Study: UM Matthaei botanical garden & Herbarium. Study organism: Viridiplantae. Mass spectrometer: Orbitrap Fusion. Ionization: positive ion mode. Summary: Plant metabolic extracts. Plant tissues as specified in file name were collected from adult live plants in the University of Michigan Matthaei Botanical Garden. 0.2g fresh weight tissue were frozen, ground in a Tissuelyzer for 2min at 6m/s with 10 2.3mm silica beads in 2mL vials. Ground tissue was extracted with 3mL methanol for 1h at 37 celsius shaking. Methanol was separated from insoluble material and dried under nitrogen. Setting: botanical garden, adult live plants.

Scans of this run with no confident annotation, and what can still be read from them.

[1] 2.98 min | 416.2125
small (below 5%): 237.132	61.029 | medium (5-30%): 97.029 [C5H5O2+]	91.039 [C3H7O3+]	109.029 [C6H5O2+] | large (above 30% of base peak): 145.049 [C6H9O4+]	85.029 [C4H5O2+]	163.060 [C6H11O5+]	127.039 [C6H7O3+]
-> [M+NH4]+ of C16H30O11; a weak lead is CCCCOC1OC(CO)C(OC2OC(CO)C(O)C(O)C2O)C(O)C1O or something close to it.
Ranked candidates for C16H30O11 [M+NH4]+: CCCCOC1OC(CO)C(OC2OC(CO)C(O)C(O)C2O)C(O)C1O, p=34%; not listed, p=66%

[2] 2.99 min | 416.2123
small (below 5%): 109.029 [C6H5O2+]	69.034	237.133 | medium (5-30%): 97.029 [C5H5O2+]	91.039 [C3H7O3+] | large (above 30% of base peak): 145.049 [C6H9O4+]	85.029 [C4H5O2+]	127.039 [C6H7O3+]	163.060 [C6H11O5+]
-> [M+NH4]+ of C16H30O11; a weak lead is CCCCOC1OC(CO)C(OC2OC(CO)C(O)C(O)C2O)C(O)C1O or something close to it.
Ranked candidates for C16H30O11 [M+NH4]+: CCCCOC1OC(CO)C(OC2OC(CO)C(O)C(O)C2O)C(O)C1O, p=34%; not listed, p=66%

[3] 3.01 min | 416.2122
small (below 5%): 109.029 [C6H5O2+]	237.133 | medium (5-30%): 97.029 [C5H5O2+]	91.039 [C3H7O3+] | large (above 30% of base peak): 145.049 [C6H9O4+]	85.029 [C4H5O2+]	163.060 [C6H11O5+]	127.039 [C6H7O3+]
-> [M+NH4]+ of C16H30O11; a weak lead is CCCCOC1OC(CO)C(OC2OC(CO)C(O)C(O)C2O)C(O)C1O or something close to it.
Ranked candidates for C16H30O11 [M+NH4]+: CCCCOC1OC(CO)C(OC2OC(CO)C(O)C(O)C2O)C(O)C1O, p=34%; not listed, p=66%

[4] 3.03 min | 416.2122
small (below 5%): 161.092	109.029 [C6H5O2+]	237.133 | medium (5-30%): 127.039 [C6H7O3+]	97.029 [C5H5O2+]	91.040 [C3H7O3+] | large (above 30% of base peak): 145.049 [C6H9O4+]	85.029 [C4H5O2+]	163.060 [C6H11O5+]
-> [M+NH4]+ of C16H30O11; a weak lead is CCCCOC1OC(CO)C(OC2OC(CO)C(O)C(O)C2O)C(O)C1O or something close to it.
Ranked candidates for C16H30O11 [M+NH4]+: CCCCOC1OC(CO)C(OC2OC(CO)C(O)C(O)C2O)C(O)C1O, p=34%; not listed, p=66%

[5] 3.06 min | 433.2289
small (below 5%): 243.134 [C11H19N2O4+]	116.071 [C5H10NO2+]	173.092 [C7H13N2O3+]	197.128 | medium (5-30%): 191.102 [C7H15N2O4+]	312.155 [C14H22N3O5+]	215.139 [C10H19N2O3+]	74.061 [C3H8NO+]	122.096 [C8H12N+]	105.070 [C8H9+]	326.170 [C15H24N3O5+]	86.097 [C5H12N+] | large (above 30% of base peak): 213.123 [C10H17N2O3+]	70.066 [C4H8N+]	197.092 [C9H13N2O3+]
-> Best ion formula, uncertain: C18H33N4O8+. Another ion of the same compound would help confirm this.

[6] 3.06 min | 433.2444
small (below 5%): 86.097 [C5H12N+]	397.208	243.134	116.071	173.092 | medium (5-30%): 191.102 [C7H15N2O4+]	312.155 [C14H22N3O5+]	122.096 [C8H12N+]	74.061 [C3H8NO+]	215.138 [C10H19N2O3+]	105.070 [C8H9+] | large (above 30% of base peak): 213.123 [C10H17N2O3+]	70.066 [C4H8N+]	197.092 [C9H13N2O3+]
-> Best ion formula, uncertain: C22H33N4O5+. This spectrum alone may not be enough to confirm it.

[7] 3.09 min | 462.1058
small (below 5%): 327.168	105.996	201.123	369.192	165.055 | medium (5-30%): 444.097 [C18H22NO10S+ (loss of H2O)]	110.027 [C2H8NO2S+]	288.053 [C11H14NO6S+]	100.112 [C6H14N+]	179.128 [C8H19O4+] | large (above 30% of base peak): 122.097 [C8H12N+]	462.106 [C18H24NO11S+ (precursor)]	228.032 [C9H10NO4S+]	163.039 [C9H7O3+]	270.043 [C11H12NO5S+]	105.070 [C8H9+]
-> Ion C18H24NO11S+, likely [M+H]+ of C18H23NO11S; structure open.

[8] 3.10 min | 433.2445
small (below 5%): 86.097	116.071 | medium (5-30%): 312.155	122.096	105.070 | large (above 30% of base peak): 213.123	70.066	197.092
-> Small ions: 122.096 C8H12N+, 105.070 C8H9+.

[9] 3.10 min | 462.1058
small (below 5%): 187.108	201.123	437.815	78.059	128.922	97.978	53.925 | medium (5-30%): 444.095 [C18H22NO10S+ (loss of H2O)]	100.112 [C6H14N+]	288.053 [C11H14NO6S+]	72.081 [C4H10N+]	179.128 [C8H19O4+]	105.996 [C2H4NO2S+]	173.128	165.054 [C9H9O3+]	108.012 [C2H6NO2S+] | large (above 30% of base peak): 228.032 [C9H10NO4S+]	163.039 [C9H7O3+]	122.097 [C8H12N+]	270.043 [C11H12NO5S+]	462.106 [C18H24NO11S+ (precursor)]	105.070 [C8H9+]	110.027 [C2H8NO2S+]
-> Ion C18H24NO11S+, likely [M+H]+ of C18H23NO11S; structure open.

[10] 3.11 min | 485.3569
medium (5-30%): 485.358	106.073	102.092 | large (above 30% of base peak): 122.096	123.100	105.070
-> Small ions: 122.096 C8H12N+, 105.070 C8H9+, 102.092 C5H12NO+.

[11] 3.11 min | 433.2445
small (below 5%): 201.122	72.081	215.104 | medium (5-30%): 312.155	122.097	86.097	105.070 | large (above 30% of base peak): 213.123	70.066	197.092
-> Small ions: 122.097 C8H12N+, 105.070 C8H9+, 86.097 C5H12N+.

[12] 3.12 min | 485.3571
small (below 5%): 302.195 | medium (5-30%): 106.073	102.092 [C5H12NO+] | large (above 30% of base peak): 122.096 [C8H12N+]	485.358 [C26H49N2O6+ (precursor)]	123.100	105.070 [C8H9+]
-> Best ion formula, uncertain: C26H49N2O6+. A better scan would help confirm this.
Ranked candidates for C26H48N2O6 [M+H]+: CC1(C)CC(OC(=O)CCC(=O)OC2CC(C)(C)N(CCO)C(C)(C)C2)CC(C)(C)N1CCO, p=44%; not listed, p=56%

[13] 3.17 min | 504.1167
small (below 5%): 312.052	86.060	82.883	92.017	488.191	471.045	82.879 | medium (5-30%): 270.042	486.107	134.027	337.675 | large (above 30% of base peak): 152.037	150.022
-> Mass differences fit H2O to 486.107. Formula candidates: C20H26NO12S+ (68% of fragment height).

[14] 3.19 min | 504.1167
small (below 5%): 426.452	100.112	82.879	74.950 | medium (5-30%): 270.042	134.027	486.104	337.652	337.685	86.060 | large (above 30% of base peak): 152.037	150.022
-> Small ions: 86.060 C4H8NO+. Formula candidates: C20H26NO12S+ (68% of fragment height).

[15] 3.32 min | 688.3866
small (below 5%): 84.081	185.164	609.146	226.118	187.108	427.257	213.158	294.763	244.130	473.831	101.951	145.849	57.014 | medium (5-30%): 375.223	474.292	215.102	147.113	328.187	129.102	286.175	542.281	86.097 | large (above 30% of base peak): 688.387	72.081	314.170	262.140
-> Small ions: 147.113 C6H15N2O2+, 129.102 C6H13N2O+, 84.081 C5H10N+.

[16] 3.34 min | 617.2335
small (below 5%): 327.085	245.044 [C13H9O5+]	188.070	599.224	115.086	529.137	242.044 | medium (5-30%): 617.232 [C30H37N2O12+ (precursor)]	309.075 [C18H13O5+]	337.070 [C19H13O6+]	231.028 [C12H7O5+]	311.091 [C18H15O5+]	137.060 [C8H9O2+]	137.023 [C7H5O3+] | large (above 30% of base peak): 425.170 [C23H25N2O6+]	355.081 [C19H15O7+]	408.143 [C23H22NO6+]	72.081 [C4H10N+]
-> Best ion formula, uncertain: C30H37N2O12+.
Ranked candidates for C30H36N2O12 [M+H]+: COc1cc(C2Oc3c(O)cc(C=CC(=O)OC4CC(O)(C(=O)O)CC(O)C4O)cc3C2C(=O)NCCCCN)ccc1O (in silico), p=19%; not listed, p=81%
